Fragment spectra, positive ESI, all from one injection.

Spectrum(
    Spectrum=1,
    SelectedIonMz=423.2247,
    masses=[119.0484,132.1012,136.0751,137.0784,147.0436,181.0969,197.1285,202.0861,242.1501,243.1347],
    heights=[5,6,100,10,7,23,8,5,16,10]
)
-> Tentatively Tyr-Gln-Leu, CC(C)CC(NC(=O)C(CCC(N)=O)NC(=O)C(N)Cc1ccc(O)cc1)C(=O)O or a related isomer (C20H30N4O6, [M+H]+). Class: Carboxylic acids and derivatives. RT = 2.9 min.
Structure candidates for C20H30N4O6 [M+H]+, most likely first: Tyr-Gln-Leu, CC(C)CC(NC(=O)C(CCC(N)=O)NC(=O)C(N)Cc1ccc(O)cc1)C(=O)O: 0.34 | Tyr-Gln-Ile, CCC(C)C(NC(=O)C(CCC(N)=O)NC(=O)C(N)Cc1ccc(O)cc1)C(=O)O: 0.11 | something else: 0.55
Peak assignments: m/z 119.0484 C8H7O+ | m/z 132.1012 C6H14NO2+ | m/z 136.0751 C8H10NO+ | m/z 147.0436 C9H7O2+ | m/z 181.0969 C9H13N2O2+ | m/z 197.1285 C10H17N2O2+ | m/z 202.0861 C12H12NO2+ | m/z 242.1501 C11H20N3O3+ | m/z 243.1347 C11H19N2O4+

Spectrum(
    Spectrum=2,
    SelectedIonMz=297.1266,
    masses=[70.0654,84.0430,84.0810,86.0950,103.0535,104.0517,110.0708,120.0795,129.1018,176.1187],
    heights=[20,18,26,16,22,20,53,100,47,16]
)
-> Composition C14H21N2O3S+; not identified further. This scan alone may not settle the call. RT = 2.8 min

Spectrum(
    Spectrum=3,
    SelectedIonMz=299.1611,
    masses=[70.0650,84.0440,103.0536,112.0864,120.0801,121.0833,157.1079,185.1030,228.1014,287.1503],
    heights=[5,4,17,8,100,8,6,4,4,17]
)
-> Small ions: 157.1079 C6H13N4O+, 112.0864 C5H10N3+, 103.0536 C8H7+, 70.0650 C4H8N+. Formula candidates: C14H23N2O5+ (score 0.12, explains 63%). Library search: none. RT = 2.7 min

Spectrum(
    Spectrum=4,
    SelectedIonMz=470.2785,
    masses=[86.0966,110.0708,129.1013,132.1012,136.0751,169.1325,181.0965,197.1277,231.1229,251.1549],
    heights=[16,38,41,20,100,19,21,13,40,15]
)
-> Small ions: 110.0708 C5H8N3+, 86.0966 C5H12N+. Commonly read as 110.0708 (histidine immonium), 86.0966 (leucine or isoleucine immonium), though other structures fit. Formula: undetermined. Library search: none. RT = 2.9 min

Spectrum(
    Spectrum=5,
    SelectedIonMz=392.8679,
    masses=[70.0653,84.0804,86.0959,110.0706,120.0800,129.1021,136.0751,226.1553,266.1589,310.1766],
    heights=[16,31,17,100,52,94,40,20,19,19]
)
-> Small ions: 110.0706 C5H8N3+, 86.0959 C5H12N+, 84.0804 C5H10N+, 70.0653 C4H8N+. Commonly read as 110.0706 (histidine immonium), 86.0959 (leucine or isoleucine immonium), 84.0804 (lysine or pipecolate immonium), though other structures fit. Formula: undetermined. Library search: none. RT = 2.9 min

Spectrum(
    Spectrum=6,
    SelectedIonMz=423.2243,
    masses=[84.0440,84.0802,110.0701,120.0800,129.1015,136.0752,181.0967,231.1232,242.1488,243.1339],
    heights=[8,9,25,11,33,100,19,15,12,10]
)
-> Tentatively Tyr-Gln-Leu, CC(C)CC(NC(=O)C(CCC(N)=O)NC(=O)C(N)Cc1ccc(O)cc1)C(=O)O or a related isomer (C20H30N4O6, [M+H]+). RT = 2.9 min.
Structure candidates for C20H30N4O6 [M+H]+, most likely first: Tyr-Gln-Leu, CC(C)CC(NC(=O)C(CCC(N)=O)NC(=O)C(N)Cc1ccc(O)cc1)C(=O)O: 0.11 | Tyr-Gln-Ile, CCC(C)C(NC(=O)C(CCC(N)=O)NC(=O)C(N)Cc1ccc(O)cc1)C(=O)O: 0.04 | something else: 0.85
Peak assignments: m/z 84.0440 C4H6NO+ | m/z 84.0802 C5H10N+ | m/z 110.0701 C5H8N3+ | m/z 129.1015 C6H13N2O+ | m/z 136.0752 C8H10NO+ | m/z 181.0967 C9H13N2O2+ | m/z 242.1488 C11H20N3O3+ | m/z 243.1339 C11H19N2O4+

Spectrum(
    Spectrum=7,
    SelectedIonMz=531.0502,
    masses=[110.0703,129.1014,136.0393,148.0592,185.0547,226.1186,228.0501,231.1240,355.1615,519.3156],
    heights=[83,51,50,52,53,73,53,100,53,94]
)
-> Formula: undetermined. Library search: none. RT = 2.9 min

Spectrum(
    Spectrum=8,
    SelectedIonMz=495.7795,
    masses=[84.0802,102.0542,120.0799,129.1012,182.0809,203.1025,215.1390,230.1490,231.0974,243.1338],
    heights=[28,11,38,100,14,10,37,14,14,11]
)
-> Small ions: 102.0542 C4H8NO2+, 84.0802 C5H10N+. Commonly read as 84.0802 (lysine or pipecolate immonium), though other structures fit. Formula: undetermined. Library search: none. RT = 2.8 min

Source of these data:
Species: Mus musculus
Acquired on: impact
Sample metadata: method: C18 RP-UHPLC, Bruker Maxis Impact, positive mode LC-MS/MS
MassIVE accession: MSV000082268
